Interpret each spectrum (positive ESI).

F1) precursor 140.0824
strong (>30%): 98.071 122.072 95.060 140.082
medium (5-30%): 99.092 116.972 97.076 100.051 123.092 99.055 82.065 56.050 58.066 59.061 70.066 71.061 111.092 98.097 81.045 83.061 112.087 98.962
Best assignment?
C6H10N3O+; most likely C6H9N3O as [M+H]+. No structure assigned. (p = 0.84). It comes off at 8.2 min.
Peak formulas, by exact mass: 56.050 = C3H6N+ loss of C3H4N2O; 58.066 = C3H8N+ loss of C3H2N2O; 59.061 = C2H7N2+ loss of C4H3NO; 70.066 = C4H8N+ loss of C2H2N2O; 71.061 = C3H7N2+ loss of C3H3NO; 81.045 = C4H5N2+ loss of C2H5NO; 82.065 = C5H8N+ loss of CH2N2O; 83.061 = C4H7N2+ loss of C2H3NO; 95.060 = C5H7N2+ loss of CH3NO; 97.076 = C5H9N2+ loss of HNCO; 98.071 = C4H8N3+ loss of C2H2O; 99.055 = C4H7N2O+ loss of C2H3N; 100.051 = C3H6N3O+ loss of C3H4; 112.087 = C5H10N3+ loss of CO; 122.072 = C6H8N3+ loss of H2O; 140.082 = precursor

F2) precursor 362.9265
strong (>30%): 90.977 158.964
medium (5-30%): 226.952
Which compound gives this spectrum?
Reads as salt cluster ion (C5H5O10Na6+). (p = 0.94). It comes off at 8.2 min.

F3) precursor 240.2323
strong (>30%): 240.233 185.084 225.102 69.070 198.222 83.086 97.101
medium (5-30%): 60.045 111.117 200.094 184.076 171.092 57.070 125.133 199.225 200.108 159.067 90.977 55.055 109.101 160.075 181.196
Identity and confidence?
Ion formula C15H30NO+; adduct and structure open. (p = 0.98). It comes off at 8.2 min.
Peak formulas, by exact mass: 55.055 = C4H7+; 57.070 = C4H9+; 60.045 = C2H6NO+; 69.070 = C5H9+; 83.086 = C6H11+; 97.101 = C7H13+; 109.101 = C8H13+; 111.117 = C8H15+; 125.133 = C9H17+; 181.196 = C13H25+ loss of C2H5NO; 198.222 = C13H28N+ loss of C2H2O; 240.233 = precursor

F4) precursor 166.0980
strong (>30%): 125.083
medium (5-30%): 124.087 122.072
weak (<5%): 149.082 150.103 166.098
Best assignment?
Ion formula C8H12N3O+; adduct and structure open. A better scan would help confirm this. It comes off at 8.2 min.

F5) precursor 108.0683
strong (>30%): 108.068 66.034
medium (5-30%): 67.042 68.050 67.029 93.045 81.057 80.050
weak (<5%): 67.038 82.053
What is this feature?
Precursor loses HCN to 81.057. Small ions: 93.045 C5H5N2+, 80.050 C5H6N+, 68.050 C4H6N+, 67.029 C3H3N2+, 66.034 C4H4N+. It comes off at 7.8 min.

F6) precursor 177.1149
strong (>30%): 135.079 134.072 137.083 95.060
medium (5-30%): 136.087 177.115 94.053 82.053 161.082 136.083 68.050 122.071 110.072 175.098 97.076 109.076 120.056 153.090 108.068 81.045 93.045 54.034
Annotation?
Small ions: 161.082 C8H9N4+, 137.083 C6H9N4+, 136.087 C7H10N3+, 134.072 C7H8N3+, 122.071 C6H8N3+, 120.056 C6H6N3+, 110.072 C5H8N3+, 109.076 C6H9N2+, 97.076 C5H9N2+, 95.060 C5H7N2+, 93.045 C5H5N2+, 81.045 C4H5N2+, 68.050 C4H6N+, 54.034 C3H4N+. It comes off at 7.8 min.

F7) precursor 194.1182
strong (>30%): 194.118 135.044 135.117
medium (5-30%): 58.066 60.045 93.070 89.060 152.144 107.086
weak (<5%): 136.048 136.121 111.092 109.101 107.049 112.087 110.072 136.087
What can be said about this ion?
Ion formula probably C11H16NO2+. (p = 0.80). It comes off at 8.2 min.
Peak formulas, by exact mass: 58.066 = C3H8N+; 60.045 = C2H6NO+; 93.070 = C7H9+; 107.049 = C7H7O+ loss of C4H9NO; 107.086 = C8H11+ loss of C3H5NO2; 109.101 = C8H13+ loss of C3H3NO2; 135.044 = C8H7O2+ loss of C3H9N; 135.117 = C10H15+ loss of CHNO2; 194.118 = precursor
Ranked candidates: 0.30 (3-carboxyphenyl)methyl-trimethylazanium, C[N+](C)(C)Cc1cccc(C(=O)O)c1 as [M]+; 0.17 (4-carboxyphenyl)methyl-trimethylazanium, C[N+](C)(C)Cc1ccc(C(=O)O)cc1 as [M]+; 0.07 1,3-Benzodioxolylbutanamine, CCC(N)Cc1ccc2c(c1)OCO2 as [M+H]+; 0.46 not listed

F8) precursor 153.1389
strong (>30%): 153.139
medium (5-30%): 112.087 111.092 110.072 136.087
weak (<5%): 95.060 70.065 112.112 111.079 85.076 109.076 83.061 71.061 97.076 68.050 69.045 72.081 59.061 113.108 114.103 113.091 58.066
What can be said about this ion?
Ion formula C9H17N2+; adduct and structure open. It comes off at 8.2 min.

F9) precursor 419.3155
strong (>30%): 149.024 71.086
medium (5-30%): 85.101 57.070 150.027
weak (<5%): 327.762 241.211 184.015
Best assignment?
Candidate ion formulas, none certain: C26H43O4+ (score 0.73, explains 51%). If right, neutral C26H42O4, [M+H]+. Under C26H43O4+: fragments: 149.024 C8H5O3+, 85.101 C6H13+, 71.086 C5H11+, 57.070 C4H9+. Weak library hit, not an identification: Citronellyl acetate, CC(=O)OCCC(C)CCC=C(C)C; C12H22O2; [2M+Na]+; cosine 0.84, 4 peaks. It comes off at 7.8 min.

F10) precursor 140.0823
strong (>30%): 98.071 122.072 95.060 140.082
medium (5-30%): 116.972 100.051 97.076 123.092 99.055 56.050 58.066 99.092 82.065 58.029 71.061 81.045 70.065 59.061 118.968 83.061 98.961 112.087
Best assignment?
C6H10N3O+; most likely C6H9N3O as [M+H]+. No structure assigned. (p = 0.85). It comes off at 7.8 min.
Peak formulas, by exact mass: 56.050 = C3H6N+ loss of C3H4N2O; 58.029 = C2H4NO+ loss of C4H6N2; 58.066 = C3H8N+ loss of C3H2N2O; 59.061 = C2H7N2+ loss of C4H3NO; 70.065 = C4H8N+ loss of C2H2N2O; 71.061 = C3H7N2+ loss of C3H3NO; 81.045 = C4H5N2+ loss of C2H5NO; 82.065 = C5H8N+ loss of CH2N2O; 83.061 = C4H7N2+ loss of C2H3NO; 95.060 = C5H7N2+ loss of CH3NO; 97.076 = C5H9N2+ loss of HNCO; 98.071 = C4H8N3+ loss of C2H2O; 99.055 = C4H7N2O+ loss of C2H3N; 100.051 = C3H6N3O+ loss of C3H4; 112.087 = C5H10N3+ loss of CO; 122.072 = C6H8N3+ loss of H2O; 140.082 = precursor

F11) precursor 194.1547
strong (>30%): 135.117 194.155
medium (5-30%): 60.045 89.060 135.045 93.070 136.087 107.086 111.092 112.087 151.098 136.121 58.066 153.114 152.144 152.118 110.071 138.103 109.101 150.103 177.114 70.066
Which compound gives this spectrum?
C12H20NO+; most likely C12H19NO as [M+H]+. No structure assigned. A better scan would help confirm this. (p = 0.79). It comes off at 8.2 min.
Peak formulas, by exact mass: 58.066 = C3H8N+; 60.045 = C2H6NO+; 70.066 = C4H8N+; 93.070 = C7H9+; 107.086 = C8H11+ loss of C4H9NO; 109.101 = C8H13+ loss of C4H7NO; 135.117 = C10H15+ loss of C2H5NO; 152.144 = C10H18N+ loss of C2H2O; 194.155 = precursor

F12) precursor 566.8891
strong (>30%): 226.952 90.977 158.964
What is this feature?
Likely inorganic or metal-containing ion. (p = 0.80). It comes off at 8.2 min.

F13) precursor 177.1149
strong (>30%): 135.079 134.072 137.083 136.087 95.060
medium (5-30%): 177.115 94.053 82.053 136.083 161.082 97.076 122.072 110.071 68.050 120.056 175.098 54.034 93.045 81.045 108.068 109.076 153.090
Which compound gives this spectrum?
Small ions: 161.082 C8H9N4+, 137.083 C6H9N4+, 136.087 C7H10N3+, 134.072 C7H8N3+, 122.072 C6H8N3+, 120.056 C6H6N3+, 110.071 C5H8N3+, 109.076 C6H9N2+, 97.076 C5H9N2+, 95.060 C5H7N2+, 93.045 C5H5N2+, 81.045 C4H5N2+, 68.050 C4H6N+, 54.034 C3H4N+. It comes off at 8.1 min.

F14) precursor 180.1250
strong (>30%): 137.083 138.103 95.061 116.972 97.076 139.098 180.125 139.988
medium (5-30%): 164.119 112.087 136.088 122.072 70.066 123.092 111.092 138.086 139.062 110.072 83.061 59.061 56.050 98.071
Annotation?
Ion formula probably C8H14N5+. (p = 0.58). It comes off at 8.0 min.
Peak formulas, by exact mass: 56.050 = C3H6N+; 59.061 = C2H7N2+; 70.066 = C4H8N+; 83.061 = C4H7N2+ loss of C4H7N3; 95.061 = C5H7N2+ loss of C3H7N3; 97.076 = C5H9N2+ loss of C3H5N3; 98.071 = C4H8N3+ loss of C4H6N2; 110.072 = C5H8N3+ loss of C3H6N2; 111.092 = C6H11N2+ loss of C2H3N3; 112.087 = C5H10N3+ loss of C3H4N2; 122.072 = C6H8N3+ loss of C2H6N2; 123.092 = C7H11N2+ loss of CH3N3; 136.088 = C7H10N3+ loss of CH4N2; 137.083 = C6H9N4+ loss of C2H5N; 138.103 = C7H12N3+ loss of CH2N2; 139.098 = C6H11N4+ loss of C2H3N; 180.125 = precursor

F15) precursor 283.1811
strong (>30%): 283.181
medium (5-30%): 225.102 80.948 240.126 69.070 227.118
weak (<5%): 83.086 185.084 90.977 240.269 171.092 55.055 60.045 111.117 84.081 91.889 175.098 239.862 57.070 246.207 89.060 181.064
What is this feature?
[M+H]+ of C18H22N2O; best candidate, uncertain: Malonoben, CC(C)(C)c1cc(C=C(C#N)C#N)cc(C(C)(C)C)c1O. (p = 0.55). It comes off at 8.2 min.
Peak formulas, by exact mass: 55.055 = C4H7+; 57.070 = C4H9+; 60.045 = C2H6NO+; 69.070 = C5H9+; 83.086 = C6H11+; 84.081 = C5H10N+; 111.117 = C8H15+; 171.092 = C11H11N2+; 181.064 = C13H9O+; 185.084 = C12H11NO+•; 225.102 = C14H13N2O+ loss of C4H10; 227.118 = C14H15N2O+ loss of C4H8; 240.126 = C15H16N2O+•; 283.181 = precursor
Ranked candidates for C18H22N2O [M+H]+: 0.55 Malonoben, CC(C)(C)c1cc(C=C(C#N)C#N)cc(C(C)(C)C)c1O; 0.45 not listed

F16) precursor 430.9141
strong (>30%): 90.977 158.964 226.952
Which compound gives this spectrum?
Reads as salt cluster ion (C6H6O12Na7+). (p = 0.84). It comes off at 8.2 min.

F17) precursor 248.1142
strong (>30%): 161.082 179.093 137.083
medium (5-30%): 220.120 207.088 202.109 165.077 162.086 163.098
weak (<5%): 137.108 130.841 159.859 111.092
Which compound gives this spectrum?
Ion formula probably C11H14N5O2+. (p = 0.61). It comes off at 8.0 min.
Peak formulas, by exact mass: 111.092 = C6H11N2+; 137.083 = C6H9N4+; 137.108 = C8H13N2+; 161.082 = C8H9N4+ loss of C3H5NO2; 163.098 = C8H11N4+ loss of C3H3NO2; 165.077 = C7H9N4O+ loss of C4H5NO; 179.093 = C8H11N4O+ loss of C3H3NO; 202.109 = C10H12N5+ loss of CH2O2; 207.088 = C9H11N4O2+ loss of C2H3N; 220.120 = C10H14N5O+ loss of CO

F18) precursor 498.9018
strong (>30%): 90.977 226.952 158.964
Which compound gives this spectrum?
Reads as salt cluster ion (C7H3O10F6Na6+). (p = 0.96). It comes off at 8.2 min.

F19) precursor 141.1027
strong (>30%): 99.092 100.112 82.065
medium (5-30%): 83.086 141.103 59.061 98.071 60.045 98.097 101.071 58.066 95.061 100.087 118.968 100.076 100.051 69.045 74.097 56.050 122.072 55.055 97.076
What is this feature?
C7H13N2O+; most likely C7H12N2O as [M+H]+. No structure assigned. (p = 0.85). It comes off at 8.2 min.
Peak formulas, by exact mass: 55.055 = C4H7+ loss of C3H6N2O; 56.050 = C3H6N+ loss of C4H7NO; 58.066 = C3H8N+ loss of C4H5NO; 59.061 = C2H7N2+ loss of C5H6O; 60.045 = C2H6NO+ loss of C5H7N; 69.045 = C3H5N2+ loss of C4H8O; 74.097 = C4H12N+ loss of C3HNO; 82.065 = C5H8N+ loss of C2H5NO; 83.086 = C6H11+ loss of CH2N2O; 95.061 = C5H7N2+ loss of C2H6O; 97.076 = C5H9N2+ loss of C2H4O; 98.097 = C6H12N+ loss of HNCO; 99.092 = C5H11N2+ loss of C2H2O; 100.076 = C5H10NO+ loss of C2H3N; 101.071 = C4H9N2O+ loss of C3H4; 141.103 = precursor

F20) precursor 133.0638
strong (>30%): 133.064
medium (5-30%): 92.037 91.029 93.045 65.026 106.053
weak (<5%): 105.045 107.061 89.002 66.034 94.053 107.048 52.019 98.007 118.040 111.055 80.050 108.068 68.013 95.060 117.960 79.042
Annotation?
Precursor loses HCN to 106.053. Small ions: 118.040 C6H4N3+, 105.045 C6H5N2+, 93.045 C5H5N2+, 91.029 C5H3N2+, 66.034 C4H4N+. It comes off at 7.9 min.

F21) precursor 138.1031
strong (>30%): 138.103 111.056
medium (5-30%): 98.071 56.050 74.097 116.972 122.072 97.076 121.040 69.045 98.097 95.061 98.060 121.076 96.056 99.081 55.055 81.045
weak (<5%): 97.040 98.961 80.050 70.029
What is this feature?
Ion formula C7H12N3+; adduct and structure open. (p = 0.96). It comes off at 8.2 min.
Peak formulas, by exact mass: 55.055 = C4H7+ loss of C3H5N3; 56.050 = C3H6N+ loss of C4H6N2; 69.045 = C3H5N2+ loss of C4H7N; 80.050 = C5H6N+ loss of C2H6N2; 81.045 = C4H5N2+ loss of C3H7N; 95.061 = C5H7N2+ loss of C2H5N; 96.056 = C4H6N3+ loss of C3H6; 97.076 = C5H9N2+ loss of C2H3N; 98.071 = C4H8N3+ loss of C3H4; 98.097 = C6H12N+ loss of CN2; 121.076 = C7H9N2+ loss of NH3; 122.072 = C6H8N3+ loss of CH4; 138.103 = precursor

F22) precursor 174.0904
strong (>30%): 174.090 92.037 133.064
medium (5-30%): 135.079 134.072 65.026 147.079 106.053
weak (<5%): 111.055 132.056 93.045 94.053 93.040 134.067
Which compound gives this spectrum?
Precursor loses HCN to 147.079. Small ions: 134.072 C7H8N3+, 132.056 C7H6N3+. It comes off at 7.9 min.
